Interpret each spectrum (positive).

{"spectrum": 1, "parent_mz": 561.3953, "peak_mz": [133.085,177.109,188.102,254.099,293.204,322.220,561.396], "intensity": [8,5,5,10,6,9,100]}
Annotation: Ion formula probably C28H58NaO9+. This ion alone may not settle the call. Elutes at 381 s.

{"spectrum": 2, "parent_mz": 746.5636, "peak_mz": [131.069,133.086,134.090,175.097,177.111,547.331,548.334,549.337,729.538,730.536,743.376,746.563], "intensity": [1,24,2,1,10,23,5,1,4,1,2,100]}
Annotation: Ion C37H80NO13+, likely [M+NH4]+ of C37H76O13; structure open. Class: Organooxygen compounds. (p = 0.74). Elutes at 410 s.
Structure candidates for C37H76O13 [M+NH4]+, most likely first: 9% CCCCCCCCCCCCCOCCOCCOCCOCCOCCOCCOCCOCCOCCOCCOCCOCCO; 6% CCCCCCCCCCCC(C)OCCOCCOCCOCCOCCOCCOCCOCCOCCOCCOCCOCCO (in silico); 85% not listed
Fragment ions: 133.086 C6H13O3+; 175.097 C8H15O4+; 547.331 C24H51O13+ (C13H29N lost); 729.538 C37H77O13+ (NH3 lost); 746.563 C37H80NO13+ (precursor)

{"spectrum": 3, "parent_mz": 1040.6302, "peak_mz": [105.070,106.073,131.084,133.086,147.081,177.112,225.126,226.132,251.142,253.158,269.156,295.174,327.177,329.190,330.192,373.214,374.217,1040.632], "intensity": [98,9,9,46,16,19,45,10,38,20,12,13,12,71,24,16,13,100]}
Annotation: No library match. Formula: undetermined. By mass alone: 105.070 C8H9+. Elutes at 420 s.

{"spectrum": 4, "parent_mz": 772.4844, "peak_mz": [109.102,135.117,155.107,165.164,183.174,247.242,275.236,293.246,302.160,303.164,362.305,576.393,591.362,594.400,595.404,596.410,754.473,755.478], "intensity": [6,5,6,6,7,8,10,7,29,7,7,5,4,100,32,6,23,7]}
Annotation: Ion formula probably C40H70NO13+. This ion alone may not settle the call. (p = 0.63). Elutes at 420 s.
Fragment ions: 109.102 C8H13+; 135.117 C10H15+; 155.107 C9H15O2+; 165.164 C12H21+; 183.174 C12H23O+; 247.242 C18H31+; 275.236 C19H31O+; 293.246 C19H33O2+; 302.160 C14H24NO6+; 362.305 C23H40NO2+; 594.400 C33H56NO8+ (C7H14O5 lost); 754.473 C40H68NO12+ (H2O lost)

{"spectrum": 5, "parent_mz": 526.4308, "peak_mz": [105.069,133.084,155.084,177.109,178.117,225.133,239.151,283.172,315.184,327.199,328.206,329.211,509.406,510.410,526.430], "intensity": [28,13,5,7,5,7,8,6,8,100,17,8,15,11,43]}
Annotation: Ion C27H60NO8+, likely [M+NH4]+ of C27H56O8; structure open. Class: Organooxygen compounds. This scan alone may not settle the call. (p = 0.92). Elutes at 424 s.
Structure candidates for C27H56O8 [M+NH4]+, most likely first: 15% CCCCCCCCCCCCCOCCOCCOCCOCCOCCOCCOCCO; 8% CCCCCCCCCCCC(C)OCCOCCOCCOCCOCCOCCOCCO (in silico); 77% not listed
Fragment ions: 105.069 C8H9+; 225.133 C9H21O6+; 327.199 C14H31O8+ (C13H29N lost); 509.406 C27H57O8+ (NH3 lost); 526.430 C27H60NO8+ (precursor)

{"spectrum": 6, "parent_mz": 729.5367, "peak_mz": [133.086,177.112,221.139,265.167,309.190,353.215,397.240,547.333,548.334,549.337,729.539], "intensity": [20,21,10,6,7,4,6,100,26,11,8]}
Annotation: Ion C37H77O13+, likely [M+H]+ of C37H76O13; structure open. Class: Organooxygen compounds. (p = 0.82). Elutes at 412 s.
Structure candidates for C37H76O13 [M+H]+, most likely first: 12% CCCCCCCCCCCC(C)OCCOCCOCCOCCOCCOCCOCCOCCOCCOCCOCCOCCO (in silico); 8% CCCCCCCCCCCCCOCCOCCOCCOCCOCCOCCOCCOCCOCCOCCOCCOCCO; 4% CCCCCCCC(CCCCC)OCCOCCOCCOCCOCCOCCOCCOCCOCCOCCOCCOCCO; 3% CCCCCCC(CCCCC)COCCOCCOCCOCCOCCOCCOCCOCCOCCOCCOCCOCCO; 73% not listed
Fragment ions: 133.086 C6H13O3+; 221.139 C10H21O5+; 309.190 C14H29O7+; 353.215 C16H33O8+; 397.240 C18H37O9+; 547.333 C24H51O13+ (C13H26 lost); 729.539 C37H77O13+ (precursor)

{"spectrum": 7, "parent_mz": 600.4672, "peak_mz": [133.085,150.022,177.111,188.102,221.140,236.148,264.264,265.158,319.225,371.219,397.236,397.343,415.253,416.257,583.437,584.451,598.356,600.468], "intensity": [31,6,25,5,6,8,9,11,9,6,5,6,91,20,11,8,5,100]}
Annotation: [M+NH4]+ of C30H62O10; a weak lead is Polidocanol, CCCCCCCCCCCCOCCOCCOCCOCCOCCOCCOCCOCCOCCO or something close to it. This scan alone may not settle the call. (p = 0.54). Elutes at 379 s.
Structure candidates for C30H62O10 [M+NH4]+, most likely first: 54% Polidocanol, CCCCCCCCCCCCOCCOCCOCCOCCOCCOCCOCCOCCOCCO; 3% CCCCCCCCCCCCC(O)COCCOCCOCCOCCOCCOCCOCCOCCO; 43% not listed
Fragment ions: 221.140 C10H21O5+; 236.148 C10H22NO5+; 265.158 C19H21O+; 319.225 C20H31O3+; 415.253 C18H39O10+ (C12H27N lost); 600.468 C30H66NO10+ (precursor)

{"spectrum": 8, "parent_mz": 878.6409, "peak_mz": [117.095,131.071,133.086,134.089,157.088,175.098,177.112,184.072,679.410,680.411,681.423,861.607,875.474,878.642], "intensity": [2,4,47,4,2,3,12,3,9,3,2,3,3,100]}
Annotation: Ion formula probably C43H92NO16+. (p = 0.61). Elutes at 405 s.
Structure candidates for C43H88O16 [M+NH4]+, most likely first: 32% CCCCCCCCCCCCCOCCOCCOCCOCCOCCOCCOCCOCCOCCOCCOCCOCCOCCOCCOCCO; 68% not listed
Fragment ions: 131.071 C6H11O3+; 133.086 C6H13O3+; 679.410 C30H63O16+ (C13H29N lost); 878.642 C43H92NO16+ (precursor)

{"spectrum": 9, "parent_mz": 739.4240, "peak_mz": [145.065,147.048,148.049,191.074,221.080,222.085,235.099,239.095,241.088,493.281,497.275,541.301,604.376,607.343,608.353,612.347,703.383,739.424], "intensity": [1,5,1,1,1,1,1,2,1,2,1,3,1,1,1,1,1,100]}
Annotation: Ion C37H64NaO13+, likely [M+Na]+ of C37H64O13; structure open. This ion alone may not settle the call. (p = 0.75). Elutes at 408 s.
Fragment ions: 145.065 C10H9O+; 221.080 C12H13O4+; 493.281 C27H41O8+; 607.343 C31H52NaO10+ (C6H12O3 lost); 608.353 C31H53NaO10+•; 739.424 C37H64NaO13+ (precursor)

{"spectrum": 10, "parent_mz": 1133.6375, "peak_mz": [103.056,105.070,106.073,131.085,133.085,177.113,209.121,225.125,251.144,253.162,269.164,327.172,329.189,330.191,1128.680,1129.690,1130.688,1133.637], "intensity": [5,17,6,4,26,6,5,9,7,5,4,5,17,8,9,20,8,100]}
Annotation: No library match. Formula: undetermined. By mass alone: 131.085 C10H11+, 105.070 C8H9+. Elutes at 415 s.

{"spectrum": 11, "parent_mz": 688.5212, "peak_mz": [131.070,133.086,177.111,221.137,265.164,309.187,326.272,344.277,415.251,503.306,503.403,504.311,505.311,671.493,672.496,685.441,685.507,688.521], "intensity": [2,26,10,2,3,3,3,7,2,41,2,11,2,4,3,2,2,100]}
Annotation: Ion formula probably C34H74NO12+. Class: Organooxygen compounds. (p = 0.75). Elutes at 375 s.
Structure candidates for C34H70O12 [M+NH4]+, most likely first: 20% CCCCCCCCCCCCOCCOCCOCCOCCOCCOCCOCCOCCOCCOCCOCCO; 80% not listed
Fragment ions: 131.070 C6H11O3+; 133.086 C6H13O3+; 221.137 C10H21O5+; 265.164 C12H25O6+; 309.187 C21H25O2+; 344.277 C19H38NO4+; 415.251 C18H39O10+; 503.306 C22H47O12+ (C12H27N lost); 671.493 C34H71O12+ (NH3 lost); 688.521 C34H74NO12+ (precursor)

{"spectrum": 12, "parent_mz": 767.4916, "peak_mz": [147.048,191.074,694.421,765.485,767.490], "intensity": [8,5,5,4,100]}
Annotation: Ion formula probably C37H76KO13+. This ion alone may not settle the call. Elutes at 412 s.

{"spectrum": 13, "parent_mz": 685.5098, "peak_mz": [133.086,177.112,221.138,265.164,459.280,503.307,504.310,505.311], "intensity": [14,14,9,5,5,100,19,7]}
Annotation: Ion C35H73O12+, likely [M+H]+ of C35H72O12; structure open. Class: Organooxygen compounds. (p = 0.85). Elutes at 413 s.
Structure candidates for C35H72O12 [M+H]+, most likely first: 13% CCCCCCCCCCCCCOCCOCCOCCOCCOCCOCCOCCOCCOCCOCCOCCO; 8% CCCCCCCCCCCC(C)OCCOCCOCCOCCOCCOCCOCCOCCOCCOCCOCCO (in silico); 79% not listed
Fragment ions: 133.086 C6H13O3+; 221.138 C10H21O5+; 265.164 C12H25O6+; 459.280 C20H43O11+; 503.307 C22H47O12+ (C13H26 lost)

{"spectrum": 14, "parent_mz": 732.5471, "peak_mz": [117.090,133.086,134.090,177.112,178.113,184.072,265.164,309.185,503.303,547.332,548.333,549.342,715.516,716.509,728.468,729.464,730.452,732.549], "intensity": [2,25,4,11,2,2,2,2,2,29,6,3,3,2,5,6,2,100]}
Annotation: Ion C36H78NO13+, likely [M+NH4]+ of C36H74O13; structure open. Class: Organooxygen compounds. (p = 0.83). Elutes at 372 s.
Structure candidates for C36H74O13 [M+NH4]+, most likely first: 23% CCCCCCCCCCCCOCCOCCOCCOCCOCCOCCOCCOCCOCCOCCOCCOCCO; 4% CCCCCCCCCCC(C)OCCOCCOCCOCCOCCOCCOCCOCCOCCOCCOCCOCCO (in silico); 73% not listed
Fragment ions: 117.090 C6H13O2+; 133.086 C6H13O3+; 265.164 C12H25O6+; 309.185 C21H25O2+; 503.303 C22H47O12+; 547.332 C24H51O13+ (C12H27N lost); 715.516 C36H75O13+ (NH3 lost); 732.549 C36H78NO13+ (precursor)

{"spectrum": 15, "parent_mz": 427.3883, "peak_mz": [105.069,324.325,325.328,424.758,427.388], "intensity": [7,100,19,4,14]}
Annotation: Ion C25H51N2O3+, likely [M+H]+ of C25H50N2O3; structure open. Class: Carboxylic acids and derivatives. (p = 0.82). Elutes at 383 s.
Structure candidates for C25H50N2O3 [M+H]+, most likely first: 48% carboxymethyl-dimethyl-[3-(octadecanoylamino)propyl]azanium, CCCCCCCCCCCCCCCCCC(=O)NCCC[N+](C)(C)CC(=O)[O-]; 52% not listed
Fragment ions: 105.069 C8H9+; 324.325 C21H42NO+ (C4H9NO2 lost); 427.388 C25H51N2O3+ (precursor)

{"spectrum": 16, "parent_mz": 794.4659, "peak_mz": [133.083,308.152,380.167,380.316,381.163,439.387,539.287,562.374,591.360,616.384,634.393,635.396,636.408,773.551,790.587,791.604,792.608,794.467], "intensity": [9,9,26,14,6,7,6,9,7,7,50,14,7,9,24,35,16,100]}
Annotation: Ion formula probably C40H69NNaO13+. This scan alone may not settle the call. (p = 0.70). Elutes at 421 s.
Fragment ions: 380.167 C17H27NNaO7+; 539.287 C28H43O10+; 616.384 C33H55NNaO8+ (C7H14O5 lost); 794.467 C40H69NNaO13+ (precursor)

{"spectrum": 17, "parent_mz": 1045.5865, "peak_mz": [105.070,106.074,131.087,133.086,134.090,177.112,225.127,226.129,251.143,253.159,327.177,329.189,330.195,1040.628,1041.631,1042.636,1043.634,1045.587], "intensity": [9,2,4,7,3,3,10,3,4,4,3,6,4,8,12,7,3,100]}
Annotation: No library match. Formula: undetermined. By mass alone: 133.086 C6H13O3+, 105.070 C8H9+. Often a marker: 133.086 (polyethylene glycol unit); isomers are possible. Elutes at 423 s.

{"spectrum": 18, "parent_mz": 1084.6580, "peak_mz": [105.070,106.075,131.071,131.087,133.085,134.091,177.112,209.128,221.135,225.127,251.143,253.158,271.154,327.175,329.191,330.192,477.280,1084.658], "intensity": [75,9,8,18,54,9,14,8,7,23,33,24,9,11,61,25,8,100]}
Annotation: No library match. Formula: undetermined. By mass alone: 105.070 C8H9+. Elutes at 418 s.

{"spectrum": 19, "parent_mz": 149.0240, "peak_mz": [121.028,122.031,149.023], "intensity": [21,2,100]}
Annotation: The ion is C8H5O3+. (p = 1.00). Elutes at 371 s.
Fragment ions: 121.028 C7H5O2+ (CO lost); 149.023 C8H5O3+ (precursor)

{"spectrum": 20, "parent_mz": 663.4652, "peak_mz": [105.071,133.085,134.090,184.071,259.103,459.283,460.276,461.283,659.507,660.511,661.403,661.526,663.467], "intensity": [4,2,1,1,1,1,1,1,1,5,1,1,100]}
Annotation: The ion is C33H68NaO11+. This ion alone may not settle the call. Elutes at 415 s.

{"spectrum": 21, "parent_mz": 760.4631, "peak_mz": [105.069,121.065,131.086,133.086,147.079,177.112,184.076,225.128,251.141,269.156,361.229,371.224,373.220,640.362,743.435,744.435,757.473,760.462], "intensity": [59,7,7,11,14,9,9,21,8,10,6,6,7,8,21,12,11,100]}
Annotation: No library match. Formula: undetermined. Losses from the precursor: NH3 to 743.435. By mass alone: 133.086 C6H13O3+, 131.086 C10H11+, 121.065 C8H9O+, 105.069 C8H9+. Often a marker: 133.086 (polyethylene glycol unit); isomers are possible. Elutes at 353 s.

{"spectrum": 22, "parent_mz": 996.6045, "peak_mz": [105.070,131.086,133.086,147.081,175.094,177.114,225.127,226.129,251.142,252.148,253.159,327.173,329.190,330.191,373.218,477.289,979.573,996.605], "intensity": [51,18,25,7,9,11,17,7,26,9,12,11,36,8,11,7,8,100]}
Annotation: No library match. Formula: undetermined. Losses from the precursor: NH3 to 979.573. By mass alone: 131.086 C10H11+, 105.070 C8H9+. Elutes at 422 s.

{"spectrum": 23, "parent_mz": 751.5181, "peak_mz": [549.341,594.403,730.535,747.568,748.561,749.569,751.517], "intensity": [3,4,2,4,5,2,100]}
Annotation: Ion formula probably C37H76NaO13+. This ion alone may not settle the call. Elutes at 423 s.

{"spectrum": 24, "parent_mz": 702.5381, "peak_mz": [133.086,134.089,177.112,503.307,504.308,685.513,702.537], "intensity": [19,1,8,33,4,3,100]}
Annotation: Ion formula probably C35H76NO12+. (p = 0.63). Elutes at 413 s.
Structure candidates for C35H72O12 [M+NH4]+, most likely first: 26% CCCCCCCCCCCCCOCCOCCOCCOCCOCCOCCOCCOCCOCCOCCOCCO; 4% CCCCCCCCCCCC(C)OCCOCCOCCOCCOCCOCCOCCOCCOCCOCCOCCO (in silico); 70% not listed
Fragment ions: 133.086 C6H13O3+; 503.307 C22H47O12+ (C13H29N lost); 685.513 C35H73O12+ (NH3 lost); 702.537 C35H76NO12+ (precursor)

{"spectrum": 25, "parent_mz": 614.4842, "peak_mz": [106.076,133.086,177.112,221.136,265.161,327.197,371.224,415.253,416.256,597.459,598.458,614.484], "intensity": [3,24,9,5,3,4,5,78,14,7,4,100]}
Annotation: Ion C31H68NO10+, likely [M+NH4]+ of C31H64O10; structure open. This scan alone may not settle the call. (p = 0.71). Elutes at 419 s.
Fragment ions: 133.086 C6H13O3+; 415.253 C18H39O10+ (C13H29N lost); 597.459 C31H65O10+ (NH3 lost); 614.484 C31H68NO10+ (precursor)

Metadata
Organism or sample type: Cyanobacteria
Mass spectrometer: maXis
Dataset: Cyanobacteria Plate 32 33 34
Tags: cyanobacterial extracts
Accession: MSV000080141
